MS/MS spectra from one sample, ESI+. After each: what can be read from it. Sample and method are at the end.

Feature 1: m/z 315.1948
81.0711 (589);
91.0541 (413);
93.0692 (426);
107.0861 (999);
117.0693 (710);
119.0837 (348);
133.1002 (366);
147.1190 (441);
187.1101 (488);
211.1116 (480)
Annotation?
Ion formula C20H27O3+; adduct and structure open. It comes off at 9.7 min.

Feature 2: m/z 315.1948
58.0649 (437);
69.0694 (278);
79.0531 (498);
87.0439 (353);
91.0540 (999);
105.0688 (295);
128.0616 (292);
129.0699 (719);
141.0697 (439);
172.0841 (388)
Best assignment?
Tentative composition C20H27O3+. It comes off at 9.7 min.
Peaks:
  69.0694: C5H9+
  87.0439: C4H7O2+
  91.0540: C7H7+
  105.0688: C8H9+
  128.0616: C10H8+•
  129.0699: C10H9+
  141.0697: C11H9+

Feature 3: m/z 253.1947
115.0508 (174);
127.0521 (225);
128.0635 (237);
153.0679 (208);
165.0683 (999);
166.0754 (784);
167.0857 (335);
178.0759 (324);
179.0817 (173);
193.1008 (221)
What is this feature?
Tentative composition C19H25+. This scan alone may not settle the call. Some main peaks are unassigned, so the spectrum may be mixed. It comes off at 9.7 min.

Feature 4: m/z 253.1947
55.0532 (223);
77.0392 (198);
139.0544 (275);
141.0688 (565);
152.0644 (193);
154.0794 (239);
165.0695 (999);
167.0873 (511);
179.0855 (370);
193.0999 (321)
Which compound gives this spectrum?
Tentative composition C19H25+. This scan alone may not settle the call. Some main peaks are unassigned, so the spectrum may be mixed. It comes off at 9.8 min.

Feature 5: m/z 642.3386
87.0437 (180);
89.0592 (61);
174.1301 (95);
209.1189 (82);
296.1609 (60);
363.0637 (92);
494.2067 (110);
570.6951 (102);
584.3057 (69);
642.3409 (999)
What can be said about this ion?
Tentative composition C37H49NNaO7+. This ion alone may not settle the call. It comes off at 9.8 min.
Peaks:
  87.0437: C4H7O2+
  209.1189: C15H15N+•
  296.1609: C17H23NNaO2+
  642.3409: C37H49NNaO7+ precursor

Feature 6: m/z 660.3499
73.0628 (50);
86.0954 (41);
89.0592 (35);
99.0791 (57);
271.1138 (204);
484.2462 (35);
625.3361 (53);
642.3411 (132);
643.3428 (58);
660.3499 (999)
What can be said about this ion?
Small ions: 89.0592 C4H9O2+. It comes off at 9.6 min.

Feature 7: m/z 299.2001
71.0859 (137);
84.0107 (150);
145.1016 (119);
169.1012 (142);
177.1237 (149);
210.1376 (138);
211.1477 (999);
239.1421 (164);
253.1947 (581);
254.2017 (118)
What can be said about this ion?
C20H27O2+; most likely C20H26O2 as [M+H]+. No structure assigned. Likely class: Prenol lipids. It comes off at 9.7 min.
Peaks:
  71.0859: C5H11+
  145.1016: C11H13+
  169.1012: C13H13+
  211.1477: C16H19+ loss of C4H8O2
  239.1421: C17H19O+ loss of C3H8O
  253.1947: C19H25+ loss of CH2O2
  254.2017: C19H26+•

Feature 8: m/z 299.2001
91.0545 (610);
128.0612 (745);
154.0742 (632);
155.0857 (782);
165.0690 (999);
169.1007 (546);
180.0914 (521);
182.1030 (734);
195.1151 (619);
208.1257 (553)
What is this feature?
Ion formula C20H27O2+; adduct and structure open. It comes off at 9.8 min.

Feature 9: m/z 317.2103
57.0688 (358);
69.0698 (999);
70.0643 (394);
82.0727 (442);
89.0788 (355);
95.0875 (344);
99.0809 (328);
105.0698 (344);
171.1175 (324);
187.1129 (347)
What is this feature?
Small ions: 105.0698 C8H9+, 69.0698 C5H9+. It comes off at 9.8 min.

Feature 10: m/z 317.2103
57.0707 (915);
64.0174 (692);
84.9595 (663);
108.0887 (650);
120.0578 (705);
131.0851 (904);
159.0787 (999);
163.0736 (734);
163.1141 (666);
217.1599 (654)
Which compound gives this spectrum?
Tentative composition C20H29O3+. Some main peaks are unassigned, so the spectrum may be mixed. It comes off at 9.7 min.

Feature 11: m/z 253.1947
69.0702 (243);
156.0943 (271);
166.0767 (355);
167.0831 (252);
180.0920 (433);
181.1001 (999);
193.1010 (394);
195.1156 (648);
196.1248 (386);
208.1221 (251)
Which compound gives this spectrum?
Tentative composition C19H25+. It comes off at 9.7 min.

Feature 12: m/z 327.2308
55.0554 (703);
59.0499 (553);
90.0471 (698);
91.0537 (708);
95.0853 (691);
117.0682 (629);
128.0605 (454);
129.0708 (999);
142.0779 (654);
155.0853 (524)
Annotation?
Ion formula C22H31O2+; adduct and structure open. This scan alone may not settle the call. It comes off at 9.8 min.

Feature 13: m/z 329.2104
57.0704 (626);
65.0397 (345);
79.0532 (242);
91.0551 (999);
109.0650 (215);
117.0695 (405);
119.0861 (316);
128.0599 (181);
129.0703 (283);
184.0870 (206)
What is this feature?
Small ions: 117.0695 C9H9+, 109.0650 C7H9O+. It comes off at 9.7 min.

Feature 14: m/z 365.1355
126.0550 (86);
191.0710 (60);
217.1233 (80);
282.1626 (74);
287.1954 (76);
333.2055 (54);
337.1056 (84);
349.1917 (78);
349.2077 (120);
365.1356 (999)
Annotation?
Tentative composition C20H22NaO5+. This scan alone may not settle the call. It comes off at 9.8 min.

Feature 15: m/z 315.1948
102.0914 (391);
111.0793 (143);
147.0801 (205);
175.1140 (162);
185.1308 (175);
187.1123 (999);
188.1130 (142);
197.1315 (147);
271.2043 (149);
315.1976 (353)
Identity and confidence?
[M+H]+ of C20H26O3; a weak lead is CC(C)c1ccc2c(c1)C(=O)CC1C(C)(C(=O)O)CCCC21C or something close to it. It comes off at 9.7 min.
Ranked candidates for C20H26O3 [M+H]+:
  CC(C)c1ccc2c(c1)C(=O)CC1C(C)(C(=O)O)CCCC21C (0.31)
  other (0.69)
Peaks:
  111.0793: C7H11O+
  147.0801: C10H11O+
  187.1123: C13H15O+
  197.1315: C15H17+
  271.2043: C19H27O+ loss of CO2
  315.1976: C20H27O3+ precursor

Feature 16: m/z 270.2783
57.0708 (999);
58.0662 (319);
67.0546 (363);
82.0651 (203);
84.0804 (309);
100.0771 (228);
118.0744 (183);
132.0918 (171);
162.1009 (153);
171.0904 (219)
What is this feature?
Tentative composition C17H36NO+. This scan alone may not settle the call. It comes off at 9.7 min.

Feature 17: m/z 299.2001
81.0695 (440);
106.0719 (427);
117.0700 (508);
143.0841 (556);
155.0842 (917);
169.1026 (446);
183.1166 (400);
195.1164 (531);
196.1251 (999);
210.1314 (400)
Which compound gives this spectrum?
Ion formula C20H27O2+; adduct and structure open. It comes off at 9.7 min.

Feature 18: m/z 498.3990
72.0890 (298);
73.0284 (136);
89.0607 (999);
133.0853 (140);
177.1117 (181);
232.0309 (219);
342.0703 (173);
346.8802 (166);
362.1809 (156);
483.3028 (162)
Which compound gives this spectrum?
Tentative composition C25H56NO8+. This scan alone may not settle the call. It comes off at 9.7 min.

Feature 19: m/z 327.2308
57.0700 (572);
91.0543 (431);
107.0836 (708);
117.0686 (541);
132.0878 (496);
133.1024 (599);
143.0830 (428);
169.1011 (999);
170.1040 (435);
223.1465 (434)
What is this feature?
C22H31O2+; most likely C22H30O2 as [M+H]+. No structure assigned. It comes off at 9.8 min.

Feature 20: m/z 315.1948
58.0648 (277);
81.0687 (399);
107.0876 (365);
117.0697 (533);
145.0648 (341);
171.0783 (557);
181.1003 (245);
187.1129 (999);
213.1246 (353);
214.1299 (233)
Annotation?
C20H27O3+; most likely C20H26O3 as [M+H]+. No structure assigned. It comes off at 9.7 min.

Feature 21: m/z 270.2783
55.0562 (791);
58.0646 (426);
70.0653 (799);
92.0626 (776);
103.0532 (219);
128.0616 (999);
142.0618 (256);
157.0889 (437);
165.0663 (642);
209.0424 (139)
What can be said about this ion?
Tentative composition C17H36NO+. This scan alone may not settle the call. It comes off at 9.7 min.

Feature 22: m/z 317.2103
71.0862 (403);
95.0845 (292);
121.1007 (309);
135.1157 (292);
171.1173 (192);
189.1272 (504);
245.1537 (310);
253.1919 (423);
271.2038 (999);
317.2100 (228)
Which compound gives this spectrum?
C20H29O3+; most likely C20H28O3 as [M+H]+. No structure assigned. It comes off at 9.8 min.
Peaks:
  71.0862: C5H11+
  95.0845: C7H11+
  121.1007: C9H13+
  135.1157: C10H15+
  171.1173: C13H15+
  189.1272: C13H17O+
  245.1537: C16H21O2+ loss of C4H8O
  317.2100: C20H29O3+ precursor

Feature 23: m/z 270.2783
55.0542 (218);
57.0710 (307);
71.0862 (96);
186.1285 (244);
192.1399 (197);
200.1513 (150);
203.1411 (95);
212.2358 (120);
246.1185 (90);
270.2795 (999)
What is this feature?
Tentative composition C17H36NO+. This scan alone may not settle the call. It comes off at 9.7 min.

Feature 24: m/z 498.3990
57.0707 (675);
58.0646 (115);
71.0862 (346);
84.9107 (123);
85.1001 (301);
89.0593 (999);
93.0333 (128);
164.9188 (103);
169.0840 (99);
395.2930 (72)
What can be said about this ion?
Tentative composition C25H56NO8+. This scan alone may not settle the call. It comes off at 9.6 min.
Ranked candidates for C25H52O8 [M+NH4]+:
  CCCCCCCCCCCOCCOCCOCCOCCOCCOCCOCCO (0.22)
  CCCCCCCOCCOCCOCCOCCOCCOCCOCCOCCCC (0.06)
  other (0.72)
Peaks:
  57.0707: C4H9+
  71.0862: C5H11+
  85.1001: C6H13+
  89.0593: C4H9O2+
  93.0333: C6H5O+

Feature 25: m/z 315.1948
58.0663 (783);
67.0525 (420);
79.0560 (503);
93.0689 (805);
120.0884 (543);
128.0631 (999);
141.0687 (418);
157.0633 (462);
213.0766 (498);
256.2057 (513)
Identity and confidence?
Tentative composition C20H27O3+. Some main peaks are unassigned, so the spectrum may be mixed. It comes off at 9.6 min.

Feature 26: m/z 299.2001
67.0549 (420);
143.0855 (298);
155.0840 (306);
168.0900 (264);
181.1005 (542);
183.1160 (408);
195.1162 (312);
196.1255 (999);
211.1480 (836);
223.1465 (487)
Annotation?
Ion formula C20H27O2+; adduct and structure open. It comes off at 9.8 min.
Peaks:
  67.0549: C5H7+
  143.0855: C11H11+
  181.1005: C14H13+
  183.1160: C14H15+
  195.1162: C15H15+
  211.1480: C16H19+ loss of C4H8O2

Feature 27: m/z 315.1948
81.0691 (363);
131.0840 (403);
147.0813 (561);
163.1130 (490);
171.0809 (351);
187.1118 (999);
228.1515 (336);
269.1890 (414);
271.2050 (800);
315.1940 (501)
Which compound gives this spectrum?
C20H27O3+; most likely C20H26O3 as [M+H]+. No structure assigned. It comes off at 9.6 min.
Peaks:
  81.0691: C6H9+
  147.0813: C10H11O+
  171.0809: C12H11O+
  187.1118: C13H15O+
  228.1515: C16H20O+•
  269.1890: C19H25O+ loss of CH2O2
  271.2050: C19H27O+ loss of CO2
  315.1940: C20H27O3+ precursor

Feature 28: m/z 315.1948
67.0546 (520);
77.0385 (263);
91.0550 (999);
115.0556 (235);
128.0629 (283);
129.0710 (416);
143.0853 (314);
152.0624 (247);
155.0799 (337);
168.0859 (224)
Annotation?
Ion formula C20H27O3+; adduct and structure open. It comes off at 9.7 min.

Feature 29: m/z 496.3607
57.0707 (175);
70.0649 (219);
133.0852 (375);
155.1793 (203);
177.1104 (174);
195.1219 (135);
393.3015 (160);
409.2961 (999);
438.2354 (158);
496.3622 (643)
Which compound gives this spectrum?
Small ions: 155.1793 C11H23+, 70.0649 C4H8N+. It comes off at 9.7 min.

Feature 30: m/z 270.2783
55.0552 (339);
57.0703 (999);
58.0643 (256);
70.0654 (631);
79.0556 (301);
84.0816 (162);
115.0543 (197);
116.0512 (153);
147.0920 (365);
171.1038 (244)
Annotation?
Tentative composition C17H36NO+. This scan alone may not settle the call. It comes off at 9.7 min.
Peaks:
  57.0703: C4H9+
  58.0643: C3H8N+
  70.0654: C4H8N+
  84.0816: C5H10N+

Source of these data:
Organism or sample type: Tolypocladium inflatum
Mass spectrometer: 6545 Q-TOF LC/MS
Preparation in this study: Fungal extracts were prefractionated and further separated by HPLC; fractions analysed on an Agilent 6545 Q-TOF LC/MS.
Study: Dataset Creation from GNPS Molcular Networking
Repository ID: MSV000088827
